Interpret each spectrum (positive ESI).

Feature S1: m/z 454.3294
86.097, 87 <C5H12N+>
104.107, 999 <C5H14NO+>
125.000, 49 <C2H6O4P+>
184.074, 127 <C5H15NO4P+>
454.330, 202 <C22H49NO6P+ (precursor)>
Probably LPC O-14:0, C22H48NO6P, as [M+H]+. (p = 0.80). Elutes at 9.6 min.

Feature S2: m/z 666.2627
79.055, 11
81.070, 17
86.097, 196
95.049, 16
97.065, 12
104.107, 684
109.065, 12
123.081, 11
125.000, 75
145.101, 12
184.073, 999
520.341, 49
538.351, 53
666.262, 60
Low-mass fragments fit 104.107 C5H14NO+, 86.097 C5H12N+. Elutes at 9.6 min.

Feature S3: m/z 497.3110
81.070, 142 <C6H9+>
83.049, 106 <C5H7O+>
85.065, 84 <C5H9O+>
93.070, 148 <C7H9+>
95.049, 186 <C6H7O+>
95.086, 104 <C7H11+>
107.086, 181 <C8H11+>
109.065, 136 <C7H9O+>
109.101, 999 <C8H13+>
119.086, 79 <C9H11+>
121.101, 121 <C9H13+>
123.117, 101 <C9H15+>
135.081, 101 <C9H11O+>
145.101, 94 <C11H13+>
151.112, 117 <C10H15O+>
155.070, 148 <C8H11O3+>
159.117, 110 <C12H15+>
193.158, 134 <C13H21O+>
Likely formula C27H44O8 ([M+H]+, ion C27H45O8+). (p = 0.85). Elutes at 9.5 min.

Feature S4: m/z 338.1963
91.054, 746 <C7H7+>
115.039, 245 <C5H7O3+>
129.055, 536 <C6H9O3+>
149.096, 281 <C10H13O+>
173.132, 268 <C13H17+>
210.222, 333
221.117, 399 <C13H17O3+>
224.164, 225 <C13H22NO2+>
231.175, 252 <C16H23O+>
261.148, 231 <C16H21O3+>
275.164, 473 <C17H23O3+>
275.200, 364
302.284, 999
303.159, 825 <C18H23O4+>
303.196, 549
321.170, 698 <C18H25O5+>
321.206, 393
338.196, 330 <C18H28NO5+ (precursor)>
Composition C18H28NO5+; not identified further. (p = 0.99). Elutes at 9.5 min.

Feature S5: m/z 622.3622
81.070, 244 <C6H9+>
93.070, 174 <C7H9+>
121.065, 422 <C8H9O+>
121.101, 115 <C9H13+>
123.117, 382 <C9H15+>
133.101, 146 <C10H13+>
135.117, 98 <C10H15+>
139.075, 741 <C8H11O2+>
171.117, 98 <C13H15+>
184.074, 169 <C9H12O4+•>
297.185, 100 <C20H25O2+>
391.285, 130 <C24H39O4+>
421.310, 128 <C29H41O2+>
439.321, 550 <C29H43O3+>
457.332, 718 <C29H45O4+>
475.342, 999 <C29H47O5+>
489.358, 216
507.368, 737
Ion formula probably C30H56NO10S+. (p = 0.75). Elutes at 9.6 min.

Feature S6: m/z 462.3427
81.070, 20
86.097, 30
93.070, 18
95.085, 26
97.065, 15
104.107, 920 <C5H14NO+>
105.070, 17
107.086, 22
109.065, 14
109.101, 21
113.060, 22
119.086, 28
121.101, 14
132.102, 182 <C6H14NO2+>
135.080, 15
137.096, 14
149.096, 13
462.343, 999 <C24H48NO7+ (precursor)>
[M+H]+ of C24H47NO7; a weak lead is LDGCC 14:0, CCCCCCCCCCCCCC(=O)OCC(O)COC(OCC[N+](C)(C)C)C(=O)[O-] or something close to it. (p = 0.66). Elutes at 9.5 min.
Structure candidates for C24H47NO7 [M+H]+, most likely first: LDGCC 14:0, CCCCCCCCCCCCCC(=O)OCC(O)COC(OCC[N+](C)(C)C)C(=O)[O-] (0.44); not listed (0.56)

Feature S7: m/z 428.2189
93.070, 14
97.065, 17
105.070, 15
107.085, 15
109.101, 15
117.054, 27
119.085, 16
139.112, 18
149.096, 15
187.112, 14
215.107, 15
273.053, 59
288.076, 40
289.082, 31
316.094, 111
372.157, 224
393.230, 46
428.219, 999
Likely metal adduct ion. (p = 0.66). Elutes at 9.6 min.

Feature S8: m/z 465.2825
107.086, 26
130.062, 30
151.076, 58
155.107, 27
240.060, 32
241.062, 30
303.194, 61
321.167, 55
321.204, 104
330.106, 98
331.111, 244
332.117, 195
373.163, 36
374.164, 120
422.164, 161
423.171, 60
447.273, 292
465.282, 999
Likely formula C24H42O7 ([M+Na]+, ion C24H42NaO7+). Elutes at 9.5 min.

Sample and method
Source given for the study: Ocean Environmental Samples
Instrument: Q Exactive
Method: Q Exactive LC-MS
Title: 220420 PlumesBlooms EnvMetabOrbi
Accession: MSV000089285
